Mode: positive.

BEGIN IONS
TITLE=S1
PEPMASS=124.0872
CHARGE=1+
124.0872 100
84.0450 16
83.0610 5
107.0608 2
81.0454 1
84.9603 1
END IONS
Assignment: Composition C6H10N3+; not identified further. Retention 422 s.

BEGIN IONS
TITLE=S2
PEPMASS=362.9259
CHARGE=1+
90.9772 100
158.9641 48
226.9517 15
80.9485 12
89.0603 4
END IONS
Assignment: Probably not a sample metabolite as such: salt cluster ion, C5H5O10Na6+. (p = 0.94). Retention 422 s.

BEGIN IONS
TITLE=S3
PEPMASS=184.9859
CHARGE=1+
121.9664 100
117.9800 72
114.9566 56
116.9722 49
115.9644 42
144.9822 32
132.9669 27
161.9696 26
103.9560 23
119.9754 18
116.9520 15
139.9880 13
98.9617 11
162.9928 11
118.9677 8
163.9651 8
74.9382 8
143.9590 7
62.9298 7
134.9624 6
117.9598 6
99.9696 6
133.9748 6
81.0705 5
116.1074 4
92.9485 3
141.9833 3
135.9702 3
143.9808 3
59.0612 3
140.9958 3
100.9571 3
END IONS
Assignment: Likely inorganic or metal-containing ion. (p = 0.80). Retention 423 s.

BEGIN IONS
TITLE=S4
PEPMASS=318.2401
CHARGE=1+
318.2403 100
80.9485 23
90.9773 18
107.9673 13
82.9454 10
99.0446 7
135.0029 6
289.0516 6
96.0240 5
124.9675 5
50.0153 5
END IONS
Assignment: Composition C18H33NNaO2+; not identified further. This ion alone may not settle the call. Retention 425 s.

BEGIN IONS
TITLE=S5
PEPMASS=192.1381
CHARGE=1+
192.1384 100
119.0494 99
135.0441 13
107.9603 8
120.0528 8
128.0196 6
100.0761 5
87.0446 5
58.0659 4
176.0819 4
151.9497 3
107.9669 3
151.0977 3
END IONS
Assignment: Composition C12H18NO+; not identified further. A better scan would help confirm this. (p = 0.98). Retention 424 s.
Annotated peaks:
- 58.0659: C3H8N+ (loss of C9H10O)
- 100.0761: C5H10NO+ (loss of C7H8)
- 119.0494: C8H7O+ (loss of C4H11N)
- 192.1384: precursor

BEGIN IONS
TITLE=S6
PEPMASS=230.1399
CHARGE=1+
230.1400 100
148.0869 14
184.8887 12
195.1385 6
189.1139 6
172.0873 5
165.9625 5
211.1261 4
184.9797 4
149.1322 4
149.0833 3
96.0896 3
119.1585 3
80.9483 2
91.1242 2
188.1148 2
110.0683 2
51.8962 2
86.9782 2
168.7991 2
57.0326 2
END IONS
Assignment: Composition C12H16N5+; not identified further. A better scan would help confirm this. Retention 423 s.

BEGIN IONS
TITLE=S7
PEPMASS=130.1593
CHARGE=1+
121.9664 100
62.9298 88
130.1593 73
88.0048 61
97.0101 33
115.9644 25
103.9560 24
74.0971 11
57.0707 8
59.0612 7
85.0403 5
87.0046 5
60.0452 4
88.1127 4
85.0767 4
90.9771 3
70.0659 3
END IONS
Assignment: Composition C8H20N+; not identified further. Some main peaks are unassigned, so the spectrum may be mixed. Retention 428 s.

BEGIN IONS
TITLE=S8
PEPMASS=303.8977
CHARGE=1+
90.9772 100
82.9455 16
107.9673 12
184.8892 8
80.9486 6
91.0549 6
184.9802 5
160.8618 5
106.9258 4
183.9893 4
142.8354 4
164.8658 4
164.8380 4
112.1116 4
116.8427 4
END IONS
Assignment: Likely inorganic or metal-containing ion. (p = 0.80). Retention 426 s.

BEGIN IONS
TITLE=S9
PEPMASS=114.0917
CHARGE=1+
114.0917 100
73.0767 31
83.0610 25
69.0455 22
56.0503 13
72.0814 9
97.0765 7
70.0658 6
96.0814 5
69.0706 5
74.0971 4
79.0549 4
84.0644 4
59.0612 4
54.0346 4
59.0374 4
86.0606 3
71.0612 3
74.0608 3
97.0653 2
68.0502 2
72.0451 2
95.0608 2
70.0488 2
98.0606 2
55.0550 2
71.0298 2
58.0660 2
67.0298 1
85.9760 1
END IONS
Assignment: Composition C6H12NO+; not identified further. Retention 429 s.

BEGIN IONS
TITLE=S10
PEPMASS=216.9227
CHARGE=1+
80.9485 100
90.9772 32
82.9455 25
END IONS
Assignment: Probably not a sample metabolite as such: salt cluster ion, C2O2ClF3Na3+. (p = 0.97). Retention 421 s.

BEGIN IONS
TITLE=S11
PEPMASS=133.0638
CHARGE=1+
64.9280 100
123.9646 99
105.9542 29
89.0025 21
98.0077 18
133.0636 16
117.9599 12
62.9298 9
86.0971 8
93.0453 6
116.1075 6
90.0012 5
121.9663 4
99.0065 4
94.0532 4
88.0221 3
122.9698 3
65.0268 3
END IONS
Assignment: Unassigned. Retention 430 s.

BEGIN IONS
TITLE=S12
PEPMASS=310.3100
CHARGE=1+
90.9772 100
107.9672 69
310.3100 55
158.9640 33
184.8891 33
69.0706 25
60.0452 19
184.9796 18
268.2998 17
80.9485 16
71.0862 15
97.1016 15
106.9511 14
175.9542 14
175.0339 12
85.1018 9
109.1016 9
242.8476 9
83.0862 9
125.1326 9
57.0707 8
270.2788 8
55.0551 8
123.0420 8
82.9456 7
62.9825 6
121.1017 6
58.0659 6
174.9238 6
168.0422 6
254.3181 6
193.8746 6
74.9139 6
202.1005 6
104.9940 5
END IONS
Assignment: Composition C20H40NO+; not identified further. A better scan would help confirm this. Some main peaks are unassigned, so the spectrum may be mixed. Retention 422 s.

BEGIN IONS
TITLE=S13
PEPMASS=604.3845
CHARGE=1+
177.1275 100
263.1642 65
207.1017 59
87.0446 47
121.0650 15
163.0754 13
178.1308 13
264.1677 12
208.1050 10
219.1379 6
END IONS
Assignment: Likely Cc1cc(CCC(=O)OCCOCCOCCOC(=O)CCc2cc(C)c(O)c(C(C)(C)C)c2)cc(C(C)(C)C)c1O (C34H50O8, [M+NH4]+). (p = 0.85). Retention 427 s.
Annotated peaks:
- 87.0446: C4H7O2+
- 121.0650: C8H9O+
- 163.0754: C10H11O2+
- 177.1275: C12H17O+ (*Cc1cc(C)c(O)c(C(C)(C)C)c1)
- 207.1017: C12H15O3+
- 219.1379: C14H19O2+ (*C(=O)CCc1cc(C)c(O)c(C(C)(C)C)c1)
- 263.1642: C16H23O3+ (*CCOC(=O)CCc1cc(C)c(O)c(C(C)(C)C)c1)
Chance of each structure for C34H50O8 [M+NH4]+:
- Cc1cc(CCC(=O)OCCOCCOCCOC(=O)CCc2cc(C)c(O)c(C(C)(C)C)c2)cc(C(C)(C)C)c1O, p=0.85
- other, p=0.15

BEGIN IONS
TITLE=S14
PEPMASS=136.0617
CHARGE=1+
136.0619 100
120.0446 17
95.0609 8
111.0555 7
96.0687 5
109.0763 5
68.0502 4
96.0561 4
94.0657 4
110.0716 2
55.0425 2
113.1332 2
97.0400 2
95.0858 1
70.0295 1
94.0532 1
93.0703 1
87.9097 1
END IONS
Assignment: Ion formula probably C5H6N5+. This spectrum alone may not be enough to confirm it. Retention 426 s.

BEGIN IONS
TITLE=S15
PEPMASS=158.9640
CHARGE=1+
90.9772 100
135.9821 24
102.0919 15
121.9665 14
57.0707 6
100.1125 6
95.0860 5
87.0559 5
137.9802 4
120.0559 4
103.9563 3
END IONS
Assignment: Likely inorganic or metal-containing ion. A better scan would help confirm this. (p = 0.78). Retention 426 s.

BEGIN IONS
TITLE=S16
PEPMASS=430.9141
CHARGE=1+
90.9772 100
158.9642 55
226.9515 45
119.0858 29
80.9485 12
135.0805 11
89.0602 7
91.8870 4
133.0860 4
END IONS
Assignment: Probably not a sample metabolite as such: salt cluster ion, C6H6O12Na7+. (p = 0.84). Retention 421 s.

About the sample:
Mass spectrometer: Q Exactive
Study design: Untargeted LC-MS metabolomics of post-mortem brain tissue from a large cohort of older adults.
Run type: blank
Dataset: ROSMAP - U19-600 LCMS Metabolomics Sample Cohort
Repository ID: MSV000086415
